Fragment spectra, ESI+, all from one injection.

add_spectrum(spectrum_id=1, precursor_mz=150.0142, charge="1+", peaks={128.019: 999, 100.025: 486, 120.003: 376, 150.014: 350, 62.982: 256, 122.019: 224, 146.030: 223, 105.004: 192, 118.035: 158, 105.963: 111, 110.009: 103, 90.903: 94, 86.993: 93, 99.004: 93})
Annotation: Probably not a sample metabolite as such: magnesium adduct ion, MgC4H7O3Na+. Eluted at 0.2 min.

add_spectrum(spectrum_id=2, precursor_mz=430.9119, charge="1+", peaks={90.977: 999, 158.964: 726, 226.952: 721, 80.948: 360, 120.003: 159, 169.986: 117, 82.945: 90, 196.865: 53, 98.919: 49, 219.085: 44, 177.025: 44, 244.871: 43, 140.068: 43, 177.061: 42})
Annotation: Reads as inorganic or metal-containing ion. Eluted at 0.2 min.

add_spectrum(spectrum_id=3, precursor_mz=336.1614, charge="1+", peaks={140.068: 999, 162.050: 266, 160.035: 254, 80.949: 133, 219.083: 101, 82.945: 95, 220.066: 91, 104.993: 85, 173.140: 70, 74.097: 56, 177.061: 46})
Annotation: By mass alone: 74.097 C4H12N+. Formula: undetermined. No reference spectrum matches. Eluted at 0.3 min.

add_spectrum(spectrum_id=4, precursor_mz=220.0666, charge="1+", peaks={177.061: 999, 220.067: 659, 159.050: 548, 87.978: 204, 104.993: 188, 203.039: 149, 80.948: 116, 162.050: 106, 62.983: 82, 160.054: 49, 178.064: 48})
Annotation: Losses from the precursor: NH3 to 203.039, HNCO to 177.061. Formula: undetermined. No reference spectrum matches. Eluted at 0.3 min.

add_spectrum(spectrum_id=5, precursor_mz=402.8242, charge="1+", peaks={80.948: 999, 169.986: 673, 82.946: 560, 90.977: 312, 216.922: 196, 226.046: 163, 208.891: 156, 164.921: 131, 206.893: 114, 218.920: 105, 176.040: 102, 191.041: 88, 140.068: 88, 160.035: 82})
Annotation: Reads as inorganic or metal-containing ion. Eluted at 0.3 min.

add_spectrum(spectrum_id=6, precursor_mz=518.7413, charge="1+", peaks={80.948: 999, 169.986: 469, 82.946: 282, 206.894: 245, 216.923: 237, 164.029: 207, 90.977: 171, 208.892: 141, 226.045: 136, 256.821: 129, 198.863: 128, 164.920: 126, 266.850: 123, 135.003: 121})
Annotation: Reads as inorganic or metal-containing ion. Eluted at 0.3 min.

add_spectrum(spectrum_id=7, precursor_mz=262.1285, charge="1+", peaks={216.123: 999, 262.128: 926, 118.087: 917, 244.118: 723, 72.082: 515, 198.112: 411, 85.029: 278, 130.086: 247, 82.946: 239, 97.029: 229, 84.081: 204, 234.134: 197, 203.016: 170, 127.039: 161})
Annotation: Best ion formula, uncertain: C11H20NO6+. Eluted at 0.3 min.
Structure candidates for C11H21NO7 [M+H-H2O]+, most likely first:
  18% N-(1-Deoxy-1-fructosyl)valine, CC(C)C(NCC1(O)OC(CO)C(O)C1O)C(=O)O
  6% CC(C)C(NCC(=O)C(O)C(O)C(O)CO)C(=O)O
  76% other
Peaks:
  72.082 C4H10N+
  84.081 C5H10N+
  85.029 C4H5O2+
  97.029 C5H5O2+
  118.087 C5H12NO2+
  127.039 C6H7O3+
  130.086 C6H12NO2+
  216.123 C10H18NO4+ (loss of CH2O2)
  234.134 C10H20NO5+ (loss of CO)
  244.118 C11H18NO5+ (loss of H2O)
  262.128 C11H20NO6+ precursor

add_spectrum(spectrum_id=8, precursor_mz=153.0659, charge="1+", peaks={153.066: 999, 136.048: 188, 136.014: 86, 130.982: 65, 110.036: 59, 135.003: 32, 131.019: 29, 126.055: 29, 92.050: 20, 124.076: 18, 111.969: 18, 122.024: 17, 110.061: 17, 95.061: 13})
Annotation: Best ion formula, uncertain: C7H9N2O2+. Eluted at 0.4 min.

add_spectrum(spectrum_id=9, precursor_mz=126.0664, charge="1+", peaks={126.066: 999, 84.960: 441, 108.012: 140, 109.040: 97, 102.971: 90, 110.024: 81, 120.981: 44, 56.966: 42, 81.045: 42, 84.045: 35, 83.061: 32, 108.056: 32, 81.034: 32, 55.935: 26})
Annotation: Likely formula C5H7N3O ([M+H]+, ion C5H8N3O+). Eluted at 0.4 min.

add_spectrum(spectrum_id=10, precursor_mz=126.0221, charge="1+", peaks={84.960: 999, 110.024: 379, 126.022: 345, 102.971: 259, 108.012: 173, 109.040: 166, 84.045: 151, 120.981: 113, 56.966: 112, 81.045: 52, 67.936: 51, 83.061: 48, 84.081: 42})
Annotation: Ion formula C2H8NO3S+; adduct and structure open. This scan alone may not settle the call. Eluted at 0.5 min.

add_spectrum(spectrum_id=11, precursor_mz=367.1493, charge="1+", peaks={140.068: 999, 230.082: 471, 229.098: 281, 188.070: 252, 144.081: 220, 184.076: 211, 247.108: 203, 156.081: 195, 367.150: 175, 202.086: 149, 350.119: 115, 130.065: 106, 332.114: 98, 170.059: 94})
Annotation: Ion formula C17H23N2O7+; adduct and structure open. Eluted at 0.5 min.
Peaks:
  130.065 C9H8N+
  144.081 C10H10N+
  156.081 C11H10N+
  184.076 C12H10NO+
  188.070 C11H10NO2+
  202.086 C12H12NO2+
  229.098 C13H13N2O2+
  230.082 C13H12NO3+
  247.108 C13H15N2O3+
  332.114 C17H18NO6+ (loss of H2O + NH3)
  367.150 C17H23N2O7+ precursor

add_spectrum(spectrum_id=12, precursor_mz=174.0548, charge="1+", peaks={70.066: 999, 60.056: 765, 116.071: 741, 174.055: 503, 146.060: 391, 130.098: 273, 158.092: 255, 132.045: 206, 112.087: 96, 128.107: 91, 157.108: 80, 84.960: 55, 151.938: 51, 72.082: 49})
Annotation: Best ion formula, uncertain: C10H8NO2+. May be an in-source fragment. Eluted at 0.5 min.

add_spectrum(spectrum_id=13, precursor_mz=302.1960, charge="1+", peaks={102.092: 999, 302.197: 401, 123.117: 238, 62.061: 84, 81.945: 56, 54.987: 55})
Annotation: Likely CC1(C)CC(OC(=O)CCC(=O)O)CC(C)(C)N1CCO (C15H27NO5, [M+H]+). Eluted at 0.6 min.
Structure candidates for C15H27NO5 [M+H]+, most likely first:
  71% CC1(C)CC(OC(=O)CCC(=O)O)CC(C)(C)N1CCO
  29% other
Peaks:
  62.061 C2H8NO+
  102.092 C5H12NO+
  123.117 C9H15+
  302.197 C15H28NO5+ precursor

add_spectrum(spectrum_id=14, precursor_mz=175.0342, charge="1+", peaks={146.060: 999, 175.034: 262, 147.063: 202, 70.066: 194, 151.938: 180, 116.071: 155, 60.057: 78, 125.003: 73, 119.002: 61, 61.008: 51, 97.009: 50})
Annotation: Formula: undetermined. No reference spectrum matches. Eluted at 1.2 min.

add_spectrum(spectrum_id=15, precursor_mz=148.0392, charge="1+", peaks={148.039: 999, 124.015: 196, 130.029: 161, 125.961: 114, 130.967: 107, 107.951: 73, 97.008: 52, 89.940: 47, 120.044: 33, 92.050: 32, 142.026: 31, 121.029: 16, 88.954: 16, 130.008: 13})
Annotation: Ion formula C8H6NO2+; adduct and structure open. Eluted at 2.0 min.

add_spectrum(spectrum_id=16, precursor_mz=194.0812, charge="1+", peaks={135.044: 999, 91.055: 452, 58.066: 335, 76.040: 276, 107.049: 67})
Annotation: Likely Phenylacetylglycine, O=C(O)CNC(=O)Cc1ccccc1 (C10H11NO3, [M+H]+). Eluted at 2.0 min.
Structure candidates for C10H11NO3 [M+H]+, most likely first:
  89% Phenylacetylglycine, O=C(O)CNC(=O)Cc1ccccc1
  11% other
Peaks:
  58.066 C3H8N+
  76.040 C2H6NO2+
  91.055 C7H7+ benzyl/tropylium
  107.049 C7H7O+ (loss of C3H5NO2)
  135.044 C8H7O2+ (loss of C2H5NO)

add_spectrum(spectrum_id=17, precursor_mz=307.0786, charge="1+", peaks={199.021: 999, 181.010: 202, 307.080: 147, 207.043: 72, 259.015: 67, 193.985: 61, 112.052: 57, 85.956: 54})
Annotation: [M+Na]+ of C13H16O7; a weak lead is P-cresol glucuronide, Cc1ccc(OC2OC(C(=O)O)C(O)C(O)C2O)cc1 or something close to it. Eluted at 2.5 min.
Structure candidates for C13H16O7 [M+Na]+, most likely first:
  50% P-cresol glucuronide, Cc1ccc(OC2OC(C(=O)O)C(O)C(O)C2O)cc1
  3% 3,4,5-trihydroxy-6-(3-methylphenoxy)oxane-2-carboxylic acid, Cc1cccc(OC2OC(C(=O)O)C(O)C(O)C2O)c1 (in silico)
  47% other
Peaks:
  181.010 C6H6NaO5+
  199.021 C6H8NaO6+
  307.080 C13H16NaO7+ precursor

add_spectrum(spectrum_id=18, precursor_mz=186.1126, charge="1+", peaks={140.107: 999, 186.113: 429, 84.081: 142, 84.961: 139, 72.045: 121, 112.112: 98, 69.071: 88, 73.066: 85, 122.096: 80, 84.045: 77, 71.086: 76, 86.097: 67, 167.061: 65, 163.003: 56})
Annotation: Likely formula C9H15NO3 ([M+H]+, ion C9H16NO3+). Eluted at 2.6 min.
Peaks:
  69.071 C5H9+
  71.086 C5H11+
  72.045 C3H6NO+
  73.066 C4H9O+
  84.045 C4H6NO+
  84.081 C5H10N+
  86.097 C5H12N+
  112.112 C7H14N+ (loss of C2H2O3)
  122.096 C8H12N+ (loss of CH2O2 + H2O)
  140.107 C8H14NO+ (loss of CH2O2)
  186.113 C9H16NO3+ precursor

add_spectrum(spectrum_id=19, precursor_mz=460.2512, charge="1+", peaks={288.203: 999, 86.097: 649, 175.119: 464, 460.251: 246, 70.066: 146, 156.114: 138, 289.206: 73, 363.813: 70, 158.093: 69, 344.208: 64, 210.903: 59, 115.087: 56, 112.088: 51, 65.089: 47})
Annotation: Likely formula C18H33N7O7 ([M+H]+, ion C18H34N7O7+). Eluted at 2.9 min.
Peaks:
  70.066 C4H8N+
  86.097 C5H12N+
  112.088 C5H10N3+
  115.087 C5H11N2O+
  156.114 C7H14N3O+
  158.093 C6H12N3O2+
  175.119 C6H15N4O2+
  288.203 C12H26N5O3+
  460.251 C18H34N7O7+ precursor

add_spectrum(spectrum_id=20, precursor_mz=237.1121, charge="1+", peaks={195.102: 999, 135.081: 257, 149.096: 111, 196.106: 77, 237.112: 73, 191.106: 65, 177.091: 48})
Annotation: Likely formula C13H16O4 ([M+H]+, ion C13H17O4+). Eluted at 4.1 min.
Peaks:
  135.081 C9H11O+
  149.096 C10H13O+ (loss of C3H4O3)
  177.091 C11H13O2+ (loss of C2H4O2)
  191.106 C12H15O2+ (loss of CH2O2)
  195.102 C11H15O3+ (loss of C2H2O)
  237.112 C13H17O4+ precursor

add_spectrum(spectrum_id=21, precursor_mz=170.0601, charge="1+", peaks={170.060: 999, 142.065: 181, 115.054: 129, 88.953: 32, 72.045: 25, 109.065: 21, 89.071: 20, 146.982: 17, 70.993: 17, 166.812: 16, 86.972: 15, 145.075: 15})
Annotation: [M+H-H2O]+ of C11H9NO2; a weak lead is Indoleacrylic acid, O=C(O)C=Cc1c[nH]c2ccccc12 or something close to it. Eluted at 4.1 min.
Structure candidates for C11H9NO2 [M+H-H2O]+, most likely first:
  38% Indoleacrylic acid, O=C(O)C=Cc1c[nH]c2ccccc12
  9% 3-amino-2-naphthoic acid, Nc1cc2ccccc2cc1C(=O)O
  53% other
Peaks:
  115.054 C9H7+ (loss of C2HNO)
  142.065 C10H8N+ (loss of CO)
  170.060 C11H8NO+ precursor

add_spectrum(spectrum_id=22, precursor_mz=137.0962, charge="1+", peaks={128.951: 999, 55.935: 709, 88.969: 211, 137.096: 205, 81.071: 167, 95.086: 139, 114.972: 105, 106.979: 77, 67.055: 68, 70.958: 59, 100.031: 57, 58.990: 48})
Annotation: Best ion formula, uncertain: C9H13O+. Some main peaks are unassigned, so the spectrum may be mixed. Eluted at 4.6 min.

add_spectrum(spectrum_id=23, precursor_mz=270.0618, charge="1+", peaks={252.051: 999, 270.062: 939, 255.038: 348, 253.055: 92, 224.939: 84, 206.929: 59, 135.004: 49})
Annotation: Best ion formula, uncertain: C12H16NO2S2+. Eluted at 4.9 min.
Peaks:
  252.051 C12H14NOS2+ (loss of H2O)
  255.038 C11H13NO2S2+•
  270.062 C12H16NO2S2+ precursor

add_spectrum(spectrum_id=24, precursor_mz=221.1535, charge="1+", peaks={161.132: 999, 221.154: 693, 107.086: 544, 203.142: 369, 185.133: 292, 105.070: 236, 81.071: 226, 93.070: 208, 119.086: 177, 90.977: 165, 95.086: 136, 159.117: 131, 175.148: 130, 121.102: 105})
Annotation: Likely formula C14H20O2 ([M+H]+, ion C14H21O2+). Eluted at 5.1 min.
Peaks:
  81.071 C6H9+
  93.070 C7H9+
  95.086 C7H11+
  105.070 C8H9+
  107.086 C8H11+
  119.086 C9H11+
  121.102 C9H13+
  159.117 C12H15+ (loss of C2H6O2)
  161.132 C12H17+ (loss of C2H4O2)
  175.148 C13H19+ (loss of CH2O2)
  185.133 C14H17+ (loss of 2 H2O)
  221.154 C14H21O2+ precursor

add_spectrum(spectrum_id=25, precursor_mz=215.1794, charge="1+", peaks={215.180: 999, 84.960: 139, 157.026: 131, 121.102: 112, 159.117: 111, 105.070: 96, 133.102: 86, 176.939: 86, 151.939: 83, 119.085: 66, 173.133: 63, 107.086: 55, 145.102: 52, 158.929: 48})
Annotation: Best ion formula, uncertain: C16H23+. Eluted at 5.8 min.
Peaks:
  105.070 C8H9+
  107.086 C8H11+
  119.085 C9H11+ (loss of C7H12)
  121.102 C9H13+ (loss of C7H10)
  133.102 C10H13+ (loss of C6H10)
  145.102 C11H13+ (loss of C5H10)
  159.117 C12H15+ (loss of C4H8)
  173.133 C13H17+ (loss of C3H6)
  215.180 C16H23+ precursor

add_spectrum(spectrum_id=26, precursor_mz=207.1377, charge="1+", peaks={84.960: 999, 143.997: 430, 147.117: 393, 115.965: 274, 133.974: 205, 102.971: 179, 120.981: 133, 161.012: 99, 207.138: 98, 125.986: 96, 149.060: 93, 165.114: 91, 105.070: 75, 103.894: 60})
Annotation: Ion formula C13H19O2+; adduct and structure open. This scan alone may not settle the call. Some main peaks are unassigned, so the spectrum may be mixed. Eluted at 5.8 min.

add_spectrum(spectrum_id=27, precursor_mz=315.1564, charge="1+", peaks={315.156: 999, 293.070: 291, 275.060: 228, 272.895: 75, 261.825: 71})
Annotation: Best ion formula, uncertain: C17H24NaO4+. This ion alone may not settle the call. Eluted at 5.8 min.

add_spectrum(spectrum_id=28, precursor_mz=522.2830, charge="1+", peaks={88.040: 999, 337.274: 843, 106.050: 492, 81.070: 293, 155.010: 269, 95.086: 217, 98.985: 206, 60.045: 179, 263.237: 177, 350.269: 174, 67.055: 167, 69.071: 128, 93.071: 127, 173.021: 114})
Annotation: A weak lead: LPS 18:2, C24H44NO9P, [M+H]+. Eluted at 5.9 min.
Peaks:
  60.045 C2H6NO+
  67.055 C5H7+
  69.071 C5H9+
  81.070 C6H9+
  88.040 C3H6NO2+
  93.071 C7H9+
  95.086 C7H11+
  98.985 H4O4P+
  106.050 C3H8NO3+
  155.010 C3H8O5P+
  173.021 C3H10O6P+
  263.237 C18H31O+
  337.274 C21H37O3+
  350.269 C21H36NO3+

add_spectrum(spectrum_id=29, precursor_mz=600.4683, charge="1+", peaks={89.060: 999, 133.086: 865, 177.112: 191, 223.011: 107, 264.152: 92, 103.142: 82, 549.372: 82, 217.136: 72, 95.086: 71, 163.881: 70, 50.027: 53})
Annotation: [M+NH4]+ of C30H62O10; probably Polidocanol, CCCCCCCCCCCCOCCOCCOCCOCCOCCOCCOCCOCCOCCO or a near isomer. Likely class: Organooxygen compounds. Eluted at 7.0 min.
Structure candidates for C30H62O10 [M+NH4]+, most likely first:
  85% Polidocanol, CCCCCCCCCCCCOCCOCCOCCOCCOCCOCCOCCOCCOCCO
  15% other
Peaks:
  89.060 C4H9O2+
  95.086 C7H11+
  133.086 C6H13O3+
  177.112 C8H17O4+

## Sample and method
Organism or sample type: Rattus norvegicus
Instrument: Q Exactive
Preparation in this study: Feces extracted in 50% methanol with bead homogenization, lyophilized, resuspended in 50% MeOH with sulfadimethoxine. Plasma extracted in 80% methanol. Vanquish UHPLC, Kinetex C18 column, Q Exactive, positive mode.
Sample: treatment: control diet; method: C18 reverse phase, positive mode, Q Exactive; latitude and longitude as deposited: 42.06 N, 87.67 W; time: time point 4; material: blood plasma; strain: Sprague Dawley; sleep: ad libitum; extract: methanol-water methanol-water (4:1)
Project: ONR Primary - Stool and Plasma
Accession: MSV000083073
